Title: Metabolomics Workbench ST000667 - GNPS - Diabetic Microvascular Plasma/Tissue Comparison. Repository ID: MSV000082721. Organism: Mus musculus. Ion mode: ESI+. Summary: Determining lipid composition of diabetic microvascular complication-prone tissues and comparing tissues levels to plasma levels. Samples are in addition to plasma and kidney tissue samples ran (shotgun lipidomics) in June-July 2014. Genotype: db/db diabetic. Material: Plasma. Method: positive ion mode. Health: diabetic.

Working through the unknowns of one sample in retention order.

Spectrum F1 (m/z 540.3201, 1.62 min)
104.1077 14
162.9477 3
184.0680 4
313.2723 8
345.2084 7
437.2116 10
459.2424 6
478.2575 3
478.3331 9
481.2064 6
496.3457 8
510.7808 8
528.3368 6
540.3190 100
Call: By mass alone: 104.1077 C5H14NO+.

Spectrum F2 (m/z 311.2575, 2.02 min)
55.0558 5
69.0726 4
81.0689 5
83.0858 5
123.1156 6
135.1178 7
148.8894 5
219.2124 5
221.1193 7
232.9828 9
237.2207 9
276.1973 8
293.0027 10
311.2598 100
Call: The ion is C19H35O3+.

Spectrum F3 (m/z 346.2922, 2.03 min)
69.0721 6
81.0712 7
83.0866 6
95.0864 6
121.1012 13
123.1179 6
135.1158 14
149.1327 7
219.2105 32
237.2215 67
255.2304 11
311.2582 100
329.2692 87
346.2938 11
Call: Likely formula C19H36O4 ([M+NH4]+, ion C19H40NO4+).
Annotated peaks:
  346.2938 = C19H40NO4+ (precursor)
  329.2692 = C19H37O4+ loss of NH3
  311.2582 = C19H35O3+ loss of H2O + NH3
  255.2304 = C16H31O2+ loss of C3H9NO2
  237.2215 = C16H29O+
  219.2105 = C16H27+
  149.1327 = C11H17+
  123.1179 = C9H15+
  121.1012 = C9H13+
  95.0864 = C7H11+
  83.0866 = C6H11+

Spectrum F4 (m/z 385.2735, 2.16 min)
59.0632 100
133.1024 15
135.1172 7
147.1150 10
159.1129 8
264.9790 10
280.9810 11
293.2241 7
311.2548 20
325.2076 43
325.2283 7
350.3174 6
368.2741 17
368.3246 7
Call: Ion formula probably C25H37O3+. This ion alone may not settle the call.

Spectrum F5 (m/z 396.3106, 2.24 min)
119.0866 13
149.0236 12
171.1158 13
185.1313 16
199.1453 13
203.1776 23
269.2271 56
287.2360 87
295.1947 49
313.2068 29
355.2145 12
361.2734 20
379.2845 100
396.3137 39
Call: Tentatively the lipid MG 20:4 (C23H38O4, [M+NH4]+).
Annotated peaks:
  396.3137 = C23H42NO4+ (precursor)
  379.2845 = C23H39O4+ loss of NH3
  361.2734 = C23H37O3+ loss of H2O + NH3
  287.2360 = C20H31O+
  269.2271 = C20H29+
  171.1158 = C13H15+
  149.0236 = C8H5O3+

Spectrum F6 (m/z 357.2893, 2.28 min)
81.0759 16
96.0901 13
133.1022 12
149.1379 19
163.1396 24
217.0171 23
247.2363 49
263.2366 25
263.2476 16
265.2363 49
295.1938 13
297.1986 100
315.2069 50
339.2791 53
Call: Losses from the precursor: H2O to 339.2791. By mass alone: 133.1022 C10H13+.

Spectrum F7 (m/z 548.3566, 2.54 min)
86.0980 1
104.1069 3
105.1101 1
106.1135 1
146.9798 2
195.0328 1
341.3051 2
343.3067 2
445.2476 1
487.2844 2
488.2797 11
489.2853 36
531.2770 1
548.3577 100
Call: Tentatively the lipid LPC 18:0 or its isomer PC O-18:0 (C26H54NO7P, [M+Na]+). The selected precursor is its M+2 isotope peak.

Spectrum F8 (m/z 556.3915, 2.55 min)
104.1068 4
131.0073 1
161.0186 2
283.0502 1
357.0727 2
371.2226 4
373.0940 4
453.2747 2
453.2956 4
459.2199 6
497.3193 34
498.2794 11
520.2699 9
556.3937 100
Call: Losses from the precursor: C3H9N to 497.3193. By mass alone: 104.1068 C5H14NO+.

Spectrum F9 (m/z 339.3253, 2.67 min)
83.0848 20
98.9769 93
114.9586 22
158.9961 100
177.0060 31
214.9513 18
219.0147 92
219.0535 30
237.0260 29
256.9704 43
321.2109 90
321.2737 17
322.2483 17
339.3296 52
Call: By mass alone: 83.0848 C6H11+.

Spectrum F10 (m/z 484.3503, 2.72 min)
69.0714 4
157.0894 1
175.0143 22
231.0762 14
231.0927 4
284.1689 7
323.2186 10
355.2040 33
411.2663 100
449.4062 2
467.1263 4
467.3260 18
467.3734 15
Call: Formula candidates: C29H46N3O3+, score 0.52. Assuming C29H46N3O3+: main product ions: 467.3260 C29H43N2O3+, 411.2663 C25H35N2O3+, 355.2040 C21H27N2O3+, 231.0927 C16H11N2+, 231.0762 C12H11N2O3+. Losses from the precursor: NH3 to 467.3260.

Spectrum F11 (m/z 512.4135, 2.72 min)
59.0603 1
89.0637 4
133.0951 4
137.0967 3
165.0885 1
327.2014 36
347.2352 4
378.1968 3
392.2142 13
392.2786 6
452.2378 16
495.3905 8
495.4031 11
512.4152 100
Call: Ion formula probably C26H58NO8+. This spectrum alone may not be enough to confirm it.

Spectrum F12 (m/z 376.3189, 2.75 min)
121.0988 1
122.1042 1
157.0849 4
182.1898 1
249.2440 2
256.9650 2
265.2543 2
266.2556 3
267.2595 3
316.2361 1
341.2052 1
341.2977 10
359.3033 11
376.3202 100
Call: Ion formula probably C22H43NNaO2+. This ion alone may not settle the call.

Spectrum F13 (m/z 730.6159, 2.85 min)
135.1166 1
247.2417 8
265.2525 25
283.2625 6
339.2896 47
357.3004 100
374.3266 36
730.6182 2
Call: Probably MG 18:1, C21H40O4, as [2M+NH4]+. This ion alone may not settle the call.
Annotated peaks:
  730.6182 = C42H84NO8+ (precursor)
  374.3266 = C21H44NO4+
  357.3004 = C21H41O4+
  339.2896 = C21H39O3+
  283.2625 = C18H35O2+
  265.2525 = C18H33O+
  247.2417 = C18H31+

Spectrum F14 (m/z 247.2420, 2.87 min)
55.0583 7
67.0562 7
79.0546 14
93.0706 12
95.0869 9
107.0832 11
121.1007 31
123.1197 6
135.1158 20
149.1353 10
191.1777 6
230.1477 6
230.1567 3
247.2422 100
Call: Ion formula probably C18H31+. May be an in-source fragment.
Annotated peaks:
  247.2422 = C18H31+ (precursor)
  135.1158 = C10H15+
  121.1007 = C9H13+
  93.0706 = C7H9+
  79.0546 = C6H7+

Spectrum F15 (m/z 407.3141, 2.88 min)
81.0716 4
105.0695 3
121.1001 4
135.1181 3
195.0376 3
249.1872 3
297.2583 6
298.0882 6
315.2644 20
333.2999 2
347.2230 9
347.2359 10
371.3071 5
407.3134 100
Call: Ion formula probably C25H43O4+.

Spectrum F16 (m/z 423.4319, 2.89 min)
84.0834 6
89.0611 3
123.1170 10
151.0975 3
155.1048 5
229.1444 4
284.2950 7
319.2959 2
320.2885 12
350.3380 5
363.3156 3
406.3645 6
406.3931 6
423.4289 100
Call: By mass alone: 123.1170 C9H15+.

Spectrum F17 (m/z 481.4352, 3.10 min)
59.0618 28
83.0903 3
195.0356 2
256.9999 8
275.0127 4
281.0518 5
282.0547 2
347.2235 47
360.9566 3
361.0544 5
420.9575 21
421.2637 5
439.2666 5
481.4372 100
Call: The ion is C29H57N2O3+. This ion alone may not settle the call.

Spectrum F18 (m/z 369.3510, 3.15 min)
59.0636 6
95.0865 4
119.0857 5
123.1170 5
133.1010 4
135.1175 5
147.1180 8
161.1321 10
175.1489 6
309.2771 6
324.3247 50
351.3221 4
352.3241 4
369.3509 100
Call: By mass alone: 161.1321 C12H17+, 135.1175 C10H15+, 133.1010 C10H13+, 123.1170 C9H15+, 119.0857 C9H11+, 95.0865 C7H11+.

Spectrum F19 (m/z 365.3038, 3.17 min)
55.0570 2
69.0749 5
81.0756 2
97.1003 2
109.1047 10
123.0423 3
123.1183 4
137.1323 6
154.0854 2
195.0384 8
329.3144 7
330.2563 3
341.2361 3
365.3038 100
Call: By mass alone: 137.1323 C10H17+, 97.1003 C7H13+.

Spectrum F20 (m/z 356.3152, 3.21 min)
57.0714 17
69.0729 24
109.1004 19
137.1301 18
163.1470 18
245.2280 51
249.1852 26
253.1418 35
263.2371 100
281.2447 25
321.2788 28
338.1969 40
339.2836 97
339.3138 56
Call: Losses from the precursor: H2O + NH3 to 321.2788. By mass alone: 109.1004 C8H13+.

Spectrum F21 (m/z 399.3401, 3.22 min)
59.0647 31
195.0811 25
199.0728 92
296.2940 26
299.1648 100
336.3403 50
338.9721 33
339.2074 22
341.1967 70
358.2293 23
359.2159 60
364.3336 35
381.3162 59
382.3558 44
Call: Unknown.

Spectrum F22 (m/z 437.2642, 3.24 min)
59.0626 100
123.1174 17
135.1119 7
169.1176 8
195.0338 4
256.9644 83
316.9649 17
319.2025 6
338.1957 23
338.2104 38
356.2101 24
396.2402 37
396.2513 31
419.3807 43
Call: By mass alone: 135.1119 C5H15N2O2+, 123.1174 C9H15+.

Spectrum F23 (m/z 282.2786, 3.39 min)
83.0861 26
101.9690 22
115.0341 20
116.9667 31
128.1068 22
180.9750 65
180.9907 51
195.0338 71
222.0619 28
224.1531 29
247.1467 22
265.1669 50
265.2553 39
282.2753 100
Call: By mass alone: 83.0861 C6H11+.

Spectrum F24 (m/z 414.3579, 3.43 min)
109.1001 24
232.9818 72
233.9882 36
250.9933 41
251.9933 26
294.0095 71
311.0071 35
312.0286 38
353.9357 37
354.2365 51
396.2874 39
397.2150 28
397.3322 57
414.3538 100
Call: Losses from the precursor: NH3 to 397.3322.

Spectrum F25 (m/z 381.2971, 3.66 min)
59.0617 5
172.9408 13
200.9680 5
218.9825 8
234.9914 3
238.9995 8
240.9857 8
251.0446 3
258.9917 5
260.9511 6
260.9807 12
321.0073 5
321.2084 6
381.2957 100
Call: Ion formula probably C21H42NaO4+. This ion alone may not settle the call.

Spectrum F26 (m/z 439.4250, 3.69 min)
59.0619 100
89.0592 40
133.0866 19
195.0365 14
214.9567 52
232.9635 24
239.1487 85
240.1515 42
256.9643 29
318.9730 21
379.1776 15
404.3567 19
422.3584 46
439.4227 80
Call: By mass alone: 133.0866 C6H13O3+, 89.0592 C4H9O2+.

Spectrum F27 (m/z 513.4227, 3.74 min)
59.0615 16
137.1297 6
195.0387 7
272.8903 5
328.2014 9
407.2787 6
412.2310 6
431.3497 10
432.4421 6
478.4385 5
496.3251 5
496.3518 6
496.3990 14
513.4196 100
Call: Losses from the precursor: NH3 to 496.3990.

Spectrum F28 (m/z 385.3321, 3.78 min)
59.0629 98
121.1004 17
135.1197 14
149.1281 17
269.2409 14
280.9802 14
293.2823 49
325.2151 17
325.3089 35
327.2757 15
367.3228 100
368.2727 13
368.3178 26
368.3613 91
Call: Losses from the precursor: H2O to 367.3228. By mass alone: 149.1281 C6H17N2O2+.

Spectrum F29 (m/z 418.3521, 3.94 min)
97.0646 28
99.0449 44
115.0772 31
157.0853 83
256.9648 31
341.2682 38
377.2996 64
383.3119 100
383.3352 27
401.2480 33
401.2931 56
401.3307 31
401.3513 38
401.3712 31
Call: By mass alone: 99.0449 C5H7O2+.
